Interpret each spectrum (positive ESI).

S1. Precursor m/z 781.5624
89.058 3.6 | 171.139 34.1 | 172.140 3.5 | 203.175 3.8 | 213.166 4.6 | 259.166 3.4 | 309.257 29.6 <C23H33+> | 310.261 9.2 | 337.250 12.5 | 355.264 43.9 <C24H35O2+> | 356.266 19.3 | 373.275 47.4 <C24H37O3+> | 374.276 15.4 | 391.284 100.0 <C24H39O4+> | 392.289 31.0 | 393.290 6.2 | 778.519 10.6 | 779.523 6.0
Composition C48H77O8+; not identified further. A better scan would help confirm this. Estimated probability 0.96. It comes off at 5.1 min.

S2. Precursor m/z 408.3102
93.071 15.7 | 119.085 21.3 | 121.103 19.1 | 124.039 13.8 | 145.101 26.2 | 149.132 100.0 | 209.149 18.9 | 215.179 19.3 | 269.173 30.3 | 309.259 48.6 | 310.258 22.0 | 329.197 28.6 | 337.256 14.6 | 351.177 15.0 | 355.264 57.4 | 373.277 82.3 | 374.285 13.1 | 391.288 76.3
Ion C24H42NO4+, likely [M+NH4]+ of C24H38O4; structure open. It comes off at 5.1 min.

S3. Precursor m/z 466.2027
101.059 3.2 <C5H9O2+> | 250.100 3.4 <C14H15FO3+•> | 262.101 2.6 <C15H15FO3+•> | 263.113 2.4 | 264.079 5.3 | 276.080 8.0 <C15H13FO4+•> | 276.118 3.2 <C19H15FN+ loss of C8H14O5> | 290.136 4.8 | 302.096 4.8 | 306.129 12.9 <C20H17FNO+ loss of C7H12O4> | 307.133 4.8 | 318.132 4.6 | 319.136 2.7 | 320.146 3.4 <C21H19FNO+ loss of C6H10O4> | 362.157 8.0 | 406.181 6.8 <C25H25FNO3+ loss of C2H4O2> | 407.191 3.0 <C25H26FNO3+•> | 466.202 100.0 <precursor>
Ion C27H29FNO5+, likely [M+H]+ of C27H28FNO5; structure open. Estimated probability 0.89. It comes off at 5.1 min.
Candidates, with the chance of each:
CC(C)c1c(C(=O)O)c(-c2ccccc2)c(-c2ccc(F)cc2)n1CCC1CC(O)CC(=O)O1 as [M+H]+ (8%)
CC(C)n1c(CCC2CC(O)CC(=O)O2)c(-c2ccc(F)cc2)c(-c2ccccc2)c1C(=O)O as [M+H]+ (7%)
CC(C)c1c2c(c(-c3ccc(F)cc3)n1CCC(O)CC(O)CC(=O)O)-c1ccccc1C2=O as [M+H]+ (in silico) (7%)
CC(C)c1c(C(=O)O)c(-c2ccccc2)c(-c2ccc(F)cc2)n1CCC(O)CC(O)CC(=O)O as [M+H-H2O]+ (4%)
something else (74%)

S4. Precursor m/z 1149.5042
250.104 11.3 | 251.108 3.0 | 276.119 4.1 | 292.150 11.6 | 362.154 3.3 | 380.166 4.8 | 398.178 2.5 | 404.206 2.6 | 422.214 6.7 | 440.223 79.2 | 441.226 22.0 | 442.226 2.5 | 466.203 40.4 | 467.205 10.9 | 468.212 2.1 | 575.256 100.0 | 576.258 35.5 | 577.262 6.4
Best ion formula, uncertain: C66H71F2N4O12+. It comes off at 5.1 min.

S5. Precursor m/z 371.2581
133.102 10.3 <C10H13+> | 145.100 21.4 | 147.116 47.4 <C11H15+> | 148.120 7.4 | 157.098 12.6 | 159.116 7.4 | 161.134 15.2 | 165.126 7.1 | 199.151 20.5 | 211.149 7.6 <C16H19+ loss of C8H16O3> | 213.163 10.7 | 307.239 11.7 | 325.253 90.7 <C23H33O+ loss of CH2O2> | 326.257 21.0 | 335.237 10.9 <C24H31O+ loss of 2 H2O> | 353.248 26.5 <C24H33O2+ loss of H2O> | 354.250 10.6 | 371.258 100.0 <precursor>
Composition C24H35O3+; not identified further. A better scan would help confirm this. Estimated probability 0.98. It comes off at 5.1 min.

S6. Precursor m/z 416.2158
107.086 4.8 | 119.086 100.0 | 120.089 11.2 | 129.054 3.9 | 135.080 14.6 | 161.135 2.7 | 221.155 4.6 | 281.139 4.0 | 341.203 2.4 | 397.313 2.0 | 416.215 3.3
Small ions: 135.080 C9H11O+, 119.086 C9H11+. It comes off at 5.2 min.

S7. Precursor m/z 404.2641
81.070 13.1 <C6H9+> | 93.069 23.2 <C7H9+> | 95.084 10.9 | 107.087 21.3 <C8H11+> | 109.101 11.2 <C8H13+> | 121.102 11.1 <C9H13+> | 133.101 8.2 <C10H13+> | 135.118 6.5 | 149.134 100.0 <C11H17+> | 150.136 8.7 | 189.164 48.1 <C14H21+> | 190.165 11.7 | 205.158 7.4 | 207.176 22.8 | 267.195 38.4 | 269.178 10.7 <C18H23NO+•> | 327.219 39.6 | 329.197 36.2 <C17H29O6+ loss of C3H9NO>
Ion C20H38NO7+, likely [M+NH4]+ of C20H34O7; structure open. A better scan would help confirm this. Estimated probability 0.73. It comes off at 5.2 min.

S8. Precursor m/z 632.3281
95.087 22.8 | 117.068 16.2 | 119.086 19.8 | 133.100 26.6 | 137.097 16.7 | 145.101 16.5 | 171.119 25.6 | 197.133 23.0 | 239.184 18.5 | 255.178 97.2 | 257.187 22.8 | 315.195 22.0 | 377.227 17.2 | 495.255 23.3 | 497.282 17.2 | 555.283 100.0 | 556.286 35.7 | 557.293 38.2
Best ion formula, uncertain: C30H50NO13+. Another ion of the same compound would help confirm this. It comes off at 5.2 min.

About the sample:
Sample origin: Homo sapiens
MS platform: maXis impact HD
Sample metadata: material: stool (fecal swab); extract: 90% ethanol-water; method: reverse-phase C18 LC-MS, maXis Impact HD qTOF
Dataset: American Gut Phase 1 - Metabolomics
Tags: human, stool, fecal, metabolome
